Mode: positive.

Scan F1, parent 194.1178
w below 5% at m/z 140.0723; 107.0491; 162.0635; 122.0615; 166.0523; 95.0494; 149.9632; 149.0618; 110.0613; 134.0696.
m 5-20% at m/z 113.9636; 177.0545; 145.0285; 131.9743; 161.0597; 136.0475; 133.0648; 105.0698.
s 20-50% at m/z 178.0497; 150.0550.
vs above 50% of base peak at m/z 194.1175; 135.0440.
Likely formula C11H15NO2 ([M+H]+, ion C11H16NO2+). tR 3.5 min.

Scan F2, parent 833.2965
w below 5% at m/z 204.1047; 174.0572; 145.0300; 635.2180; 119.0507; 607.3630; 192.0668; 93.0711.
m 5-20% at m/z 146.0600; 207.0654 [C11H11O4+]; 575.5040; 453.1608; 147.0459; 109.0297; 176.0426; 190.0526; 127.0402; 95.0860 [C7H11+].
s 20-50% at m/z 162.0573; 177.0546 [C10H9O3+].
vs above 50% of base peak at m/z 175.0368 [C8H8NaO3+]; 833.2998 [precursor].
Likely formula C42H50O16 ([M+Na]+, ion C42H50NaO16+). This scan alone may not settle the call. Confidence 0.79. tR 3.6 min.
Candidates for C42H50O16 [M+Na]+, with the chance of each: COc1cc(C(O)C(CO)Oc2c(OC)cc(C3OCC4C(c5cc(OC)c(OC(CO)C(O)c6ccc(O)c(OC)c6)c(OC)c5)OCC34)cc2OC)ccc1O 16%; COc1cc(C(O)C(CO)Oc2ccc(C(O)C(CO)Oc3c(OC)cc(C4OCC5C(c6cc(OC)c(O)c(OC)c6)OCC45)cc3OC)cc2OC)ccc1O 4%; COc1cc(C(O)C(CO)Oc2c(OC)cc(C(O)C(CO)Oc3c(OC)cc(C4Oc5c(OC)cc(C=CCO)cc5C4CO)cc3OC)cc2OC)ccc1O 3%; COc1cc(C(O)C(CO)Oc2c(OC)cc(C3OCC4C(c5cc(OC)c(OC(CO)C(O)c6cccc(O)c6OC)c(OC)c5)OCC34)cc2OC)ccc1O 3%; something else 74%

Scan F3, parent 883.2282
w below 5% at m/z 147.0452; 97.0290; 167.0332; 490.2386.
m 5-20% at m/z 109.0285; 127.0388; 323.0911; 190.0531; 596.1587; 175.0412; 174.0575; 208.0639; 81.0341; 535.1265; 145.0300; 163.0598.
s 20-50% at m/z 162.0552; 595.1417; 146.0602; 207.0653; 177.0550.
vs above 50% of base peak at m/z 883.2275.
Small ions: 97.0290 C5H5O2+, 81.0341 C5H5O+. No formula scored well. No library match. tR 3.6 min.

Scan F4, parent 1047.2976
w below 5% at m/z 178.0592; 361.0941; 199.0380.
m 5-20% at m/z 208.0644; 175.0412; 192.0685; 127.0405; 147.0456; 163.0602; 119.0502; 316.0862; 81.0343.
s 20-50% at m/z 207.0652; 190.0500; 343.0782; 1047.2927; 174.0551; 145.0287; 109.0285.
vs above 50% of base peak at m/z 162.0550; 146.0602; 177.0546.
Best ion formula, uncertain: C46H56NaO26+. This ion alone may not settle the call. Some main peaks are unassigned, so the spectrum may be mixed. tR 3.6 min.

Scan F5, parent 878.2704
w below 5% at m/z 147.0456; 449.1316; 81.0298; 145.0297; 174.0566; 205.0489; 139.0402; 85.0291.
m 5-20% at m/z 146.0620; 177.0546 [C10H9O3+]; 207.0656 [C11H11O4+]; 169.0499 [C8H9O4+]; 81.0336 [C5H5O+]; 229.0744; 340.0998; 190.0526; 175.0413; 323.0974 [C12H19O10+]; 97.0294 [C5H5O2+].
s 20-50% at m/z 127.0390 [C6H7O3+]; 162.0572.
vs above 50% of base peak at m/z 109.0284 [C6H5O2+].
Best ion formula, uncertain: C40H48NO21+. This ion alone may not settle the call. Confidence 0.76. tR 3.6 min.

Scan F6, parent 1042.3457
w below 5% at m/z 85.0292 [C4H5O2+]; 147.0457; 163.0602; 192.0681; 316.0852.
m 5-20% at m/z 174.0551 [C10H8NO2+]; 145.0287 [C9H5O2+]; 169.0518 [C11H7NO+•]; 175.0391 [C10H7O3+]; 178.0581; 208.0644; 81.0345 [C5H5O+]; 345.1028 [C11H21O12+]; 119.0502; 303.0883.
s 20-50% at m/z 146.0600; 109.0285 [C6H5O2+]; 207.0649 [C11H11O4+]; 190.0499 [C10H8NO3+]; 127.0388 [C6H7O3+].
vs above 50% of base peak at m/z 177.0546 [C10H9O3+]; 162.0549 [C9H8NO2+].
Best ion formula, uncertain: C46H60NO26+. Confidence 0.61. tR 3.6 min.

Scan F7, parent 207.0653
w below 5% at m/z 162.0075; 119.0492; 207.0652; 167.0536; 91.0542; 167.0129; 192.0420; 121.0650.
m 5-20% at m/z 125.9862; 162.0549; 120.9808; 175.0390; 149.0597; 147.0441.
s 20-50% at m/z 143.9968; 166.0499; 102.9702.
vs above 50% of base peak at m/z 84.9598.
Probably not a sample metabolite as such: calcium adduct ion, CaC5H15N2O4+. Confidence 0.87. tR 3.6 min.

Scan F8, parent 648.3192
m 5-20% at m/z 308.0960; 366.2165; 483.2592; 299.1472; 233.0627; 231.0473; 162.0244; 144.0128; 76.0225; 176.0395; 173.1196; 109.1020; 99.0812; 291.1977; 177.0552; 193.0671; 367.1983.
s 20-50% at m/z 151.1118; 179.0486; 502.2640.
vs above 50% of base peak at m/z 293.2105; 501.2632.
Small ions: 109.1020 C8H13+, 99.0812 C6H11O+. No formula scored well. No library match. tR 3.6 min.

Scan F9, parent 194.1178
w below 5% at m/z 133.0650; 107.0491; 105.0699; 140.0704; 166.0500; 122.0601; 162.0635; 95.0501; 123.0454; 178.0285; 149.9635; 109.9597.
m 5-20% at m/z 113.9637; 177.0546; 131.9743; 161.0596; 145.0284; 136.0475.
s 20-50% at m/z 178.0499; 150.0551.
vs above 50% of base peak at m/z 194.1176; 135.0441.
Likely formula C11H15NO2 ([M+H]+, ion C11H16NO2+). tR 3.6 min.

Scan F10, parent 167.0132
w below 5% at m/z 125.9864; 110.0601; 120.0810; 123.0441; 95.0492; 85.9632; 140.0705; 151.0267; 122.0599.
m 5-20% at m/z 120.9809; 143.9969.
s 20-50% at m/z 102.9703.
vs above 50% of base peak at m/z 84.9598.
Likely inorganic or metal-containing ion. Confidence 0.80. tR 3.6 min.

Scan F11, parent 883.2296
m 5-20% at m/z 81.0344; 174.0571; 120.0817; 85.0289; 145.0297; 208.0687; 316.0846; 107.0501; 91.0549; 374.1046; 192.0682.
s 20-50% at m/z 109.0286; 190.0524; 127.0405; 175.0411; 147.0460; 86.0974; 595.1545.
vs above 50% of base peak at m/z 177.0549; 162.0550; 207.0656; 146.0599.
Small ions: 120.0817 C8H10N+, 107.0501 C7H7O+, 91.0549 C7H7+, 86.0974 C5H12N+, 85.0289 C4H5O2+, 81.0344 C5H5O+. Possible markers: 86.0974 (leucine or isoleucine immonium). No formula scored well. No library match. tR 3.7 min.

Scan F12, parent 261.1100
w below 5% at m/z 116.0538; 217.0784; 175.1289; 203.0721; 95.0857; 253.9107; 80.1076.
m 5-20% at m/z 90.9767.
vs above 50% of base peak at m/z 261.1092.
Best ion formula, uncertain: C13H18NaO4+. This scan alone may not settle the call. tR 3.7 min.

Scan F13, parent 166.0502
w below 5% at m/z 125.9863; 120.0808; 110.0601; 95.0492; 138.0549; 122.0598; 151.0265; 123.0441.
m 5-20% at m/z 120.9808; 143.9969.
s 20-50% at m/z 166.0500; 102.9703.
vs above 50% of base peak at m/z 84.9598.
Probably not a sample metabolite as such: calcium adduct ion, CaC2H12N3O3+. Confidence 0.59. tR 3.7 min.

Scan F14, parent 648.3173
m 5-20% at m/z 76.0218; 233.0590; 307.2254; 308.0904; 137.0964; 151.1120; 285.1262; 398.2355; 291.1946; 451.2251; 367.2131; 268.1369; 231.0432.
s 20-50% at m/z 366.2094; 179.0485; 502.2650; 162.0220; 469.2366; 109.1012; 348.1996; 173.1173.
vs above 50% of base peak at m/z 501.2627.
Small ions: 151.1120 C10H15O+, 137.0964 C9H13O+, 109.1012 C8H13+. No formula scored well. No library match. tR 3.7 min.

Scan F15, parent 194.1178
w below 5% at m/z 107.0493 [C7H7O+ (C4H9NO lost)]; 133.0647 [C9H9O+ (C2H7NO lost)]; 105.0698 [C8H9+ (C3H7NO2 lost)]; 81.0700 [C6H9+]; 140.0706 [C7H10NO2+ (C4H6 lost)]; 93.0700 [C7H9+]; 166.0498; 122.0602 [C7H8NO+ (C4H8O lost)]; 135.1168 [C10H15+ (CHNO2 lost)]; 95.0492 [C6H7O+ (C5H9NO lost)]; 149.9617; 162.0641.
m 5-20% at m/z 113.9638; 177.0548; 131.9743; 161.0598; 136.0474; 145.0286.
s 20-50% at m/z 178.0499; 150.0551 [C8H8NO2+ (C3H8 lost)].
vs above 50% of base peak at m/z 194.1176 [precursor]; 135.0441 [C8H7O2+ (C3H9N lost)].
Likely formula C11H15NO2 ([M+H]+, ion C11H16NO2+). Confidence 0.71. tR 3.7 min.

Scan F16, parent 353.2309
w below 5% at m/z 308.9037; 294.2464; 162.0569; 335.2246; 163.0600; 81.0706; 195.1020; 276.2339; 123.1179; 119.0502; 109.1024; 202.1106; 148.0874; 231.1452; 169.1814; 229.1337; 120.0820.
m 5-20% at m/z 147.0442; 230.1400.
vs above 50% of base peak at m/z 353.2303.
Best ion formula, uncertain: C20H33O5+. This scan alone may not settle the call. tR 3.7 min.

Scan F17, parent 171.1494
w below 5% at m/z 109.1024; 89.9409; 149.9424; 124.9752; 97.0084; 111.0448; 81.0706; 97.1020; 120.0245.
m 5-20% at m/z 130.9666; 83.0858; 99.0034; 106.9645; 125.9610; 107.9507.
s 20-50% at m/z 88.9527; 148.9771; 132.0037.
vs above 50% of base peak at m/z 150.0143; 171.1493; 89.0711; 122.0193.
Best ion formula, uncertain: C9H19N2O+. The call may need more than this one scan. Some main peaks are unassigned, so the spectrum may be mixed. tR 3.7 min.

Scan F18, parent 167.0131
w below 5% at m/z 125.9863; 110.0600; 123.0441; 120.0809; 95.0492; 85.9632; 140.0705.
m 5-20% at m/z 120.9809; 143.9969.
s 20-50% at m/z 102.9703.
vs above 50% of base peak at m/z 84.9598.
Likely inorganic or metal-containing ion. Confidence 0.80. tR 3.8 min.

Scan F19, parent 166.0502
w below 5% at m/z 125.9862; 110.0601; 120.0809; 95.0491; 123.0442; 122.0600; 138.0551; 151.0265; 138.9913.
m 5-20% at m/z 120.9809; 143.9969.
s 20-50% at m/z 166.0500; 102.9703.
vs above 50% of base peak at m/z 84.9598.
Probably not a sample metabolite as such: calcium adduct ion, CaC2H12N3O3+. Confidence 0.59. tR 3.8 min.

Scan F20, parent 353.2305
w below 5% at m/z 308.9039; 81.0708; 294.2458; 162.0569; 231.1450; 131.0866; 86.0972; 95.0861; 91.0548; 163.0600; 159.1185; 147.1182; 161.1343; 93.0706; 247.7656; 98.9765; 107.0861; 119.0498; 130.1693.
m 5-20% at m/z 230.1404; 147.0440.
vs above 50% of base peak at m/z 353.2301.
Best ion formula, uncertain: C20H33O5+. This scan alone may not settle the call. tR 3.8 min.

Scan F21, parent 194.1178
w below 5% at m/z 136.0474; 107.0491 [C7H7O+ (C4H9NO lost)]; 161.0597; 133.0648 [C9H9O+ (C2H7NO lost)]; 105.0699 [C8H9+ (C3H7NO2 lost)]; 95.0491 [C6H7O+ (C5H9NO lost)]; 140.0701 [C7H10NO2+ (C4H6 lost)]; 166.0499; 122.0599 [C7H8NO+ (C4H8O lost)]; 93.0699; 81.0700; 149.0598; 120.0524; 134.0680.
m 5-20% at m/z 113.9637; 131.9743; 177.0547; 145.0284.
s 20-50% at m/z 178.0497; 150.0550 [C8H8NO2+ (C3H8 lost)].
vs above 50% of base peak at m/z 194.1175 [precursor]; 135.0440 [C8H7O2+ (C3H9N lost)].
Likely formula C11H15NO2 ([M+H]+, ion C11H16NO2+). Confidence 0.72. tR 3.8 min.

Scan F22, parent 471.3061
w below 5% at m/z 103.0958; 128.1085; 140.0695; 184.1715; 124.1210; 302.1991; 95.0862; 131.0713; 109.1016; 147.1185; 86.0971.
m 5-20% at m/z 123.1169 [C9H15+]; 84.0817 [C5H10N+]; 81.0701 [C6H9+]; 121.0662.
s 20-50% at m/z 471.3063 [precursor].
vs above 50% of base peak at m/z 102.0914 [C5H12NO+].
Best ion formula, uncertain: C24H43N2O7+. Confidence 0.80. tR 3.8 min.

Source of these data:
Organism: Zea mays with Bacillus subtilis
Mass spectrometer: Q-Exactive
Preparation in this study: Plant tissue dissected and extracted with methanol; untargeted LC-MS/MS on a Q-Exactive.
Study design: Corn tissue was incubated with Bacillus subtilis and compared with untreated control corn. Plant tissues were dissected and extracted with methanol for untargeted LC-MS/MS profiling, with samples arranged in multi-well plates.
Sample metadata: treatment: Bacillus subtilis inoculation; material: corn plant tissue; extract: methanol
Study: Corn-Bacillus Interaction V
